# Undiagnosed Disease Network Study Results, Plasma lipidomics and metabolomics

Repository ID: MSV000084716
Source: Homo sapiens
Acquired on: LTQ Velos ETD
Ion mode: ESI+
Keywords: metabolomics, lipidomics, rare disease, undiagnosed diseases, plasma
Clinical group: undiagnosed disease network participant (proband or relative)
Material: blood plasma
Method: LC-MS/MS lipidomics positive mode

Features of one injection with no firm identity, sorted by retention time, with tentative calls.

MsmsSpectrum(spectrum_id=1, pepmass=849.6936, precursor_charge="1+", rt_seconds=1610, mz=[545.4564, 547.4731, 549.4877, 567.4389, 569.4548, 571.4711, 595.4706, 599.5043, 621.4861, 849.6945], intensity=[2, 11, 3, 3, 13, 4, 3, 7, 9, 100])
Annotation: Tentative composition C53H94NaO6+.
Peak formulas, by exact mass: 545.4564 = C35H61O4+; 547.4731 = C35H63O4+; 549.4877 = C35H65O4+; 567.4389 = C35H60NaO4+; 599.5043 = C39H67O4+; 621.4861 = C39H66NaO4+; 849.6945 = C53H94NaO6+ precursor

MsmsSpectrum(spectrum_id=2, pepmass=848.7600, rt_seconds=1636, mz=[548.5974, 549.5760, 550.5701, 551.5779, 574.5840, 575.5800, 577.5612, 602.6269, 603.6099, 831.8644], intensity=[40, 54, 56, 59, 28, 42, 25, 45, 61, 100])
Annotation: Tentative composition C53H100NO6+. What was isolated is the M+2 isotope of that ion.

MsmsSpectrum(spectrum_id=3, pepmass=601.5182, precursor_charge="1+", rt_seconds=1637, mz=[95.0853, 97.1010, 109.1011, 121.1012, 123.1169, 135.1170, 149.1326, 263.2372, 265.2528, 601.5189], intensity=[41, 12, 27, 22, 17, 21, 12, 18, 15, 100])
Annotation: Tentative composition C39H69O4+. (p = 0.85).
Peak formulas, by exact mass: 95.0853 = C7H11+; 97.1010 = C7H13+; 109.1011 = C8H13+; 121.1012 = C9H13+; 123.1169 = C9H15+; 135.1170 = C10H15+; 149.1326 = C11H17+; 263.2372 = C18H31O+; 265.2528 = C18H33O+; 601.5189 = C39H69O4+ precursor
